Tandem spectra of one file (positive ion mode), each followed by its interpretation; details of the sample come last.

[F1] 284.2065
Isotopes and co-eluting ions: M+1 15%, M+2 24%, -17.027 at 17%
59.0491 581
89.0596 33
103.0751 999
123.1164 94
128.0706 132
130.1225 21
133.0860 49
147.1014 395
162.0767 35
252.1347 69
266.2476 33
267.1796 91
Peaks explained: 147.1014 C7H15O3+, 103.0751 C5H11O2+, 59.0491 C3H7O+. Likely 2,5,8,11,14,17-Hexaoxaoctadecane, COCCOCCOCCOCCOCCOC (C12H26O6, [M+NH4]+). Class: Organooxygen compounds. tR 47 s. Collision energy 30.
Ranked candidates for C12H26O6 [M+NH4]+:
- 2,5,8,11,14,17-Hexaoxaoctadecane, COCCOCCOCCOCCOCCOC (0.84)
- not listed (0.16)

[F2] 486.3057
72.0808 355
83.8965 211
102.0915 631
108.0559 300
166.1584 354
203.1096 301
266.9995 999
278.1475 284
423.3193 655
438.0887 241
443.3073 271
Low-mass fragments fit 166.1584 C11H20N+, 108.0559 C5H6N3+, 102.0915 C5H12NO+, 72.0808 C4H10N+. Formula: undetermined. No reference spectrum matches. tR 57 s. Collision energy 30.

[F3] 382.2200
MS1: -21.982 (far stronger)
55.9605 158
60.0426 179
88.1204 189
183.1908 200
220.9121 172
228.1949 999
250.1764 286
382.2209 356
Mass differences fit C5H8O4 to 250.1764. C18H33NNaO6+; most likely C18H33NO6 as [M+Na]+. No structure assigned. Another ion of the same compound would help confirm this. tR 49 s. Collision energy 30.

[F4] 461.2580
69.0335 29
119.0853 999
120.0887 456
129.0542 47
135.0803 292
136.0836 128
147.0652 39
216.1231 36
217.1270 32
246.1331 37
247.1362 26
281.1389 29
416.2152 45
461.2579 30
Low-mass fragments fit 135.0803 C9H11O+, 119.0853 C9H11+. Formula: undetermined. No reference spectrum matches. The spectrum may be mixed. tR 55 s. Collision energy 30.

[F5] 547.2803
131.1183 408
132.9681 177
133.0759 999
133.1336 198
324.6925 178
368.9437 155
Low-mass fragments fit 133.1336 C6H17N2O+, 133.0759 C8H9N2+. Formula: undetermined. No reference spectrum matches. tR 57 s. Collision energy 30.

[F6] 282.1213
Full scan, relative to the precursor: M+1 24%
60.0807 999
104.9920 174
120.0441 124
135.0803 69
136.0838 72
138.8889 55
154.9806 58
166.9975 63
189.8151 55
Low-mass fragments fit 135.0803 C9H11O+, 60.0807 C3H10N+. Tentative formulas, best first: C14H17N3NaO2+ (65% of fragment height). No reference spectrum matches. tR 47 s. Collision energy 30.

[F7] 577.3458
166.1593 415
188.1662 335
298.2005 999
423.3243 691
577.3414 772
C29H50N2NaO8+; most likely C29H50N2O8 as [M+Na]+. No structure assigned. Another ion of the same compound would help confirm this. tR 49 s. Collision energy 30.

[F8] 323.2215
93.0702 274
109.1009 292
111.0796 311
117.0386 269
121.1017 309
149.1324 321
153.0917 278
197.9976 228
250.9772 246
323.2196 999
Main product ions: 149.1324 C11H17+, 121.1017 C9H13+, 111.0796 C7H11O+, 109.1009 C8H13+. Best ion formula, uncertain: C19H31O4+. The spectrum may be mixed. tR 58 s. Collision energy 30.

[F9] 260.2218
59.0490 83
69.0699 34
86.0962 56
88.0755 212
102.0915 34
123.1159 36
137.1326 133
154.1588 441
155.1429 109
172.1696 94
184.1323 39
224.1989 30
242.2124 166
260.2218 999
Fragments: 172.1696 C10H22NO+, 155.1429 C10H19O+, 154.1588 C10H20N+, 137.1326 C10H17+, 88.0755 C4H10NO+, 59.0490 C3H7O+. C14H30NO3+; most likely C14H29NO3 as [M+H]+. No structure assigned. tR 49 s. Collision energy 30.

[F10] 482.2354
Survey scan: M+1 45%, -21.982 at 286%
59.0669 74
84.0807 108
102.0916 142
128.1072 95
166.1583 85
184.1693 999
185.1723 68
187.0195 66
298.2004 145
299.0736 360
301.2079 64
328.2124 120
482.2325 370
Low-mass fragments fit 166.1583 C11H20N+, 128.1072 C7H14NO+, 102.0916 C5H12NO+, 84.0807 C5H10N+. Formula: undetermined. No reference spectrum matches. tR 46 s. Collision energy 30.

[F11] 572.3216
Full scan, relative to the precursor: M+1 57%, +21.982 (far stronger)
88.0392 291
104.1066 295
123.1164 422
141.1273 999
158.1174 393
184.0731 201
Tentative formulas, best first: C32H46NO8+ (100% of fragment height). If C32H46NO8+: peaks explained: 158.1174 C8H16NO2+, 141.1273 C9H17O+, 123.1164 C9H15+, 104.1066 C5H14NO+, 88.0392 C3H6NO2+. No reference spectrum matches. tR 51 s. Collision energy 30.

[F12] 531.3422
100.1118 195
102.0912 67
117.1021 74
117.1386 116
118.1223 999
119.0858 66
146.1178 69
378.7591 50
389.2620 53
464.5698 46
Best ion formula, uncertain: C30H47N2O6+. Another ion of the same compound would help confirm this. The spectrum may be mixed. tR 46 s. Collision energy 30.

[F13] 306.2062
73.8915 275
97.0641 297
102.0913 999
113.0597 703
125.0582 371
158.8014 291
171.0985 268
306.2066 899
Fragment formulas: 113.0597 C6H9O2+, 102.0913 C5H12NO+, 97.0641 C6H9O+. Best ion formula, uncertain: C18H28NO3+. The spectrum may be mixed. tR 56 s. Collision energy 30.

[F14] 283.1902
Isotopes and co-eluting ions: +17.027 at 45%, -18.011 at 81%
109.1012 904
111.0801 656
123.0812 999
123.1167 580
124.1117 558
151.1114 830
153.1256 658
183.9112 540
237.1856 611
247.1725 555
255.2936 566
Mass differences fit CH2O2 to 237.1856. Best ion formula, uncertain: C16H27O4+. This scan alone may not settle the call. tR 54 s. Collision energy 30.

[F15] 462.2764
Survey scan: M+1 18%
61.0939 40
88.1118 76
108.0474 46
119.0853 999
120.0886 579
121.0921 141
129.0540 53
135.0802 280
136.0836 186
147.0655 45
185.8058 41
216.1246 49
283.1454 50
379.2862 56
Low-mass fragments fit 135.0802 C9H11O+, 129.0540 C6H9O3+, 119.0853 C9H11+, 88.1118 C5H14N+. Formula: undetermined. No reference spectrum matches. tR 51 s. Collision energy 30.

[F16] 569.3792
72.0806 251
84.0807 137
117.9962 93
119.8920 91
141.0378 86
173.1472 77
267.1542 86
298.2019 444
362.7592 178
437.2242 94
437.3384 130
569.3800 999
Low-mass fragments fit 84.0807 C5H10N+, 72.0806 C4H10N+. Formula: undetermined. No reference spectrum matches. tR 51 s. Collision energy 30.

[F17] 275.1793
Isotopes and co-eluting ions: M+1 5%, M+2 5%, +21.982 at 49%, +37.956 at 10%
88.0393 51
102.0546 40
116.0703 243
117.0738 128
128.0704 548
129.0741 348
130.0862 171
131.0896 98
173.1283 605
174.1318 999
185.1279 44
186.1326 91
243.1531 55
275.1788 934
Best ion formula, uncertain: C12H24N3O4+. What was isolated is the M+1 isotope of that ion. tR 47 s. Collision energy 30.

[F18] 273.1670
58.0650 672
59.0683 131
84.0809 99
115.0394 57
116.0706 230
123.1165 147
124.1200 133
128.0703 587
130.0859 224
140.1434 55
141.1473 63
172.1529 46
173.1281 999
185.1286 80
Best ion formula, uncertain: C12H26NaO5+. Another ion of the same compound would help confirm this. Some main peaks are unassigned, so the spectrum may be mixed. The spectrum may be mixed. tR 46 s. Collision energy 30.

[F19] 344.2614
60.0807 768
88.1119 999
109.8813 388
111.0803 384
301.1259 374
Best ion formula, uncertain: C19H36NO4+. What was isolated is the M+2 isotope of that ion. The spectrum may be mixed. tR 54 s. Collision energy 30.

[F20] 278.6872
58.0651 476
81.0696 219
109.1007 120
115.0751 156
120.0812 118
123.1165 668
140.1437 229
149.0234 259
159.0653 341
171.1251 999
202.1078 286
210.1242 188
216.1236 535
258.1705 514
Low-mass fragments fit 58.0651 C3H8N+. Formula: undetermined. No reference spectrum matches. The spectrum may be mixed. tR 49 s. Collision energy 30.

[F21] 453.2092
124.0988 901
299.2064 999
Ion formula C18H38KO10+; adduct and structure open. Another ion of the same compound would help confirm this. The spectrum may be mixed. tR 45 s. Collision energy 30.

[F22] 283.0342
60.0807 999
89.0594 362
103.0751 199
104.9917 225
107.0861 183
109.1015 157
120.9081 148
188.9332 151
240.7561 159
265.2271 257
Low-mass fragments fit 103.0751 C5H11O2+, 89.0594 C4H9O2+, 60.0807 C3H10N+. Formula: undetermined. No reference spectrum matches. The spectrum may be mixed. tR 47 s. Collision energy 30.

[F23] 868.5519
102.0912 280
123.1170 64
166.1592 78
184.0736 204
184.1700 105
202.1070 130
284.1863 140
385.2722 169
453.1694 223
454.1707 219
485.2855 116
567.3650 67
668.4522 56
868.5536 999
Low-mass fragments fit 166.1592 C11H20N+, 123.1170 C9H15+, 102.0912 C5H12NO+. Formula: undetermined. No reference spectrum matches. The spectrum may be mixed. tR 58 s. Collision energy 30.

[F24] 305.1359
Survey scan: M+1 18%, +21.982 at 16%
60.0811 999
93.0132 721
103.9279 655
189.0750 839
Ion formula C12H26KO6+; adduct and structure open. Another ion of the same compound would help confirm this. tR 47 s. Collision energy 30.

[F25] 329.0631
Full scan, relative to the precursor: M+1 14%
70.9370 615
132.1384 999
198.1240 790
Ion formula C12H18KO8+; adduct and structure open. Another ion of the same compound would help confirm this. tR 46 s. Collision energy 30.

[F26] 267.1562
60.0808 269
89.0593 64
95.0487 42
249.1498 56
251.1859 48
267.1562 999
Low-mass fragments fit 89.0593 C4H9O2+, 60.0808 C3H10N+. Formula: undetermined. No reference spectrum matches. The spectrum may be mixed. tR 50 s. Collision energy 30.

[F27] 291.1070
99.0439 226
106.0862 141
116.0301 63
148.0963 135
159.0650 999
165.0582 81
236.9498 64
Mass differences fit C5H8O4 to 159.0650. Ion formula C12H19O8+; adduct and structure open. This scan alone may not settle the call. The spectrum may be mixed. tR 49 s. Collision energy 30.

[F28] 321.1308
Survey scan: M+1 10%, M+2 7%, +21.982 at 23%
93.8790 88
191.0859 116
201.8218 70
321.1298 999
Ion formula C12H26KO7+; adduct and structure open. Another ion of the same compound would help confirm this. tR 46 s. Collision energy 30.

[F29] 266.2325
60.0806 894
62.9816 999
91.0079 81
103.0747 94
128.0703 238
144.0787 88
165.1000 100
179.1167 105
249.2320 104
Low-mass fragments fit 60.0806 C3H10N+. Formula: undetermined. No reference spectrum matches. The spectrum may be mixed. tR 46 s. Collision energy 30.

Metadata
Instrument: Thermo Orbitrap ID-X Tribrid
This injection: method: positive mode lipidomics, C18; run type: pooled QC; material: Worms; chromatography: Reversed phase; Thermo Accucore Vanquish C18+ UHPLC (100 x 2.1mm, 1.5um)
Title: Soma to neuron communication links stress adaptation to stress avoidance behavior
